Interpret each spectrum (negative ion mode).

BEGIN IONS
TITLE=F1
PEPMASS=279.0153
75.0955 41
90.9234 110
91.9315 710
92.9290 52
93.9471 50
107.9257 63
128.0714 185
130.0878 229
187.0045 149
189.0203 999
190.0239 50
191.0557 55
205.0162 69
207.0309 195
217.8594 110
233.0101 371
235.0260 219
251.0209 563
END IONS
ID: Neutral losses: CO to 251.0209, CO2 to 235.0260, CH2O2 to 233.0101.

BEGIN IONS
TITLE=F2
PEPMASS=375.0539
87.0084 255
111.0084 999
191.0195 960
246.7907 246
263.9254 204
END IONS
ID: Tentative formulas, best first: C18H15O7S- (score 0.41, explains 72%). Low-mass fragments fit 111.0084 C5H3O3-, 87.0084 C3H3O3-.

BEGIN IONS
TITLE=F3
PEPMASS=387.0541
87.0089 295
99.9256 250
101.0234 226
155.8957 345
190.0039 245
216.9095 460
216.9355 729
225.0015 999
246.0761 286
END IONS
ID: Neutral losses: C6H10O5 to 225.0015. Low-mass fragments fit 87.0089 C3H3O3-.

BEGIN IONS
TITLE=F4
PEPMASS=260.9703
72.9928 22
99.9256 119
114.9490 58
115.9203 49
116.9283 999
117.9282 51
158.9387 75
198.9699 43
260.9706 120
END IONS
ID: Reads as inorganic or metal-containing ion. (p = 0.65).

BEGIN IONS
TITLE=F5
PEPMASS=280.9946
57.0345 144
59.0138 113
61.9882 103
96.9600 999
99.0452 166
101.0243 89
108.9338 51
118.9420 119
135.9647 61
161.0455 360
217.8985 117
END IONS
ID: Neutral losses: C6H10O5 to 118.9420. Low-mass fragments fit 59.0138 C2H3O2-, 57.0345 C3H5O-.

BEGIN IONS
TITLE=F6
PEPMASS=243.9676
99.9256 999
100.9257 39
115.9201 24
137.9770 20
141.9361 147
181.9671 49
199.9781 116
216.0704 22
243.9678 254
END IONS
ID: Reads as inorganic or metal-containing ion. (p = 0.80).

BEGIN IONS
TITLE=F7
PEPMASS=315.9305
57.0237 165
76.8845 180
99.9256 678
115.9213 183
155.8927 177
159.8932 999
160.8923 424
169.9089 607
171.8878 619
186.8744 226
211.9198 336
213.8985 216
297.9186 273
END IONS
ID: Best ion formula, uncertain: C6H7BrNO9-. Some main peaks are unassigned, so the spectrum may be mixed.

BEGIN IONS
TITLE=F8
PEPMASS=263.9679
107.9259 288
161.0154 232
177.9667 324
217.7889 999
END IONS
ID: Reads as inorganic or metal-containing ion. (p = 0.65).

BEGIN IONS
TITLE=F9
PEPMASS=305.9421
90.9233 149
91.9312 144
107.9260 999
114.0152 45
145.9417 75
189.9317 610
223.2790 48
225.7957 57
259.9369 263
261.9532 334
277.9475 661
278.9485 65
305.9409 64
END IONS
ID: Reads as inorganic or metal-containing ion. (p = 0.80).

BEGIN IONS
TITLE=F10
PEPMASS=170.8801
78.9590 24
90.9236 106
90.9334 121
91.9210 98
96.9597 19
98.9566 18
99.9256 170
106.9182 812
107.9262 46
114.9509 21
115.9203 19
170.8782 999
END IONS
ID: Reads as inorganic or metal-containing ion. (p = 0.80).

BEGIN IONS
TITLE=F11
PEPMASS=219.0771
96.9598 137
98.9559 159
99.9255 162
116.9284 142
124.9809 64
157.0769 999 C10H9N2- loss of CH2O3
160.8927 77
175.8613 190
190.8500 175
219.0787 137 C11H11N2O3- (precursor)
END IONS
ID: C11H11N2O3-; most likely C11H12N2O3 as [M-H]-. No structure assigned. (p = 0.81).

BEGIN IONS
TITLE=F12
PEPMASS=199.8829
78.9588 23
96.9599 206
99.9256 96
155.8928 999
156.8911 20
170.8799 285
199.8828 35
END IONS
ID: Reads as inorganic or metal-containing ion. (p = 0.80).

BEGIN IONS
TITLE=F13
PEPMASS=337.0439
78.9589 999 O3P-
111.0197 330 C4H3N2O2-
212.8747 82
225.0151 268 C8H5N2O6-
337.0429 157 C10H14N2O9P- (precursor)
END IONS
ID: Best ion formula, uncertain: C10H14N2O9P-. (p = 0.62).

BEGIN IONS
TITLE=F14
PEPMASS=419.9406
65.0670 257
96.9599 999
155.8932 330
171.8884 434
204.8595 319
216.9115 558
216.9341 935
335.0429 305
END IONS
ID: Reads as inorganic or metal-containing ion. (p = 0.65).

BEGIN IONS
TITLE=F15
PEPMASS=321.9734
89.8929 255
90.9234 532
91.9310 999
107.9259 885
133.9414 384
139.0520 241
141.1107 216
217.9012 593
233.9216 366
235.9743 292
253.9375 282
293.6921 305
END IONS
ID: Reads as inorganic or metal-containing ion. (p = 0.65).

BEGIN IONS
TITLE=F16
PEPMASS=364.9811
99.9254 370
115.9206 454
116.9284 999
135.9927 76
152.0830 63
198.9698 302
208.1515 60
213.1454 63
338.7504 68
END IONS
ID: Reads as inorganic or metal-containing ion. (p = 0.65).

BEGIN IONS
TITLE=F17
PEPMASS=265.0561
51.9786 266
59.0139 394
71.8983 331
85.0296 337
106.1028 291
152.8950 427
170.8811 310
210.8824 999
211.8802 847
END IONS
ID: Reads as inorganic or metal-containing ion. (p = 0.65).

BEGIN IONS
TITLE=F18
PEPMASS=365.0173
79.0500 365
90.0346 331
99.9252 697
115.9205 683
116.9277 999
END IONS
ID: Reads as inorganic or metal-containing ion. (p = 0.65).

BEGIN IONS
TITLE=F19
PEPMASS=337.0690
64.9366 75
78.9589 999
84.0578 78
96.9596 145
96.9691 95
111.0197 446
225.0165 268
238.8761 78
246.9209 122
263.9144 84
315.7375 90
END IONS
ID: Reads as inorganic or metal-containing ion. (p = 0.65).

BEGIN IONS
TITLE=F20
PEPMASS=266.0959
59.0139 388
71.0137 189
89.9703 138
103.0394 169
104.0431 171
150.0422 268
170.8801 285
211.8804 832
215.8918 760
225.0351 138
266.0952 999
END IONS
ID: Composition C10H17O8-; not identified further. The selected precursor is its M+1 isotope peak.

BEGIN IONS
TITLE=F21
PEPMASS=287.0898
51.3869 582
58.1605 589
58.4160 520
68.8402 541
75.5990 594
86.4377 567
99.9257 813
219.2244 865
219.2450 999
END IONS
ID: Composition C10H20ClO7-; not identified further. Another ion of the same compound would help confirm this. Some main peaks are unassigned, so the spectrum may be mixed.

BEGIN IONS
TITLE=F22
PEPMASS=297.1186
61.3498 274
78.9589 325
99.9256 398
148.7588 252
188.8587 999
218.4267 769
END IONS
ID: Composition C11H21O9-; not identified further. Another ion of the same compound would help confirm this. Some main peaks are unassigned, so the spectrum may be mixed.

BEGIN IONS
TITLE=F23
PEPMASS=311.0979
59.0466 651
111.0091 714 C5H3O3-
116.8872 634
191.0195 999 C6H7O7-
END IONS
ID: Best ion formula, uncertain: C11H19O10-. (p = 0.54).
Ranked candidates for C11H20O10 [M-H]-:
Gaxilose, O=CC(O)C(O)C(CO)OC1OC(CO)C(O)C(O)C1O 11%
other 89%

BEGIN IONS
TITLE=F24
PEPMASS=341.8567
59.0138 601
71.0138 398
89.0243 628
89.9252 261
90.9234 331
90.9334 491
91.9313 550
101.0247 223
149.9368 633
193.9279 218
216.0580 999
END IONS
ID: Low-mass fragments fit 101.0247 C4H5O3-, 89.0243 C3H5O3-, 71.0138 C3H3O2-, 59.0138 C2H3O2-.

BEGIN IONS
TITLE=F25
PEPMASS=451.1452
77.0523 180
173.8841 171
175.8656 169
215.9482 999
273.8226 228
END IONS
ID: Composition C18H27O13-; not identified further. Another ion of the same compound would help confirm this. Some main peaks are unassigned, so the spectrum may be mixed.
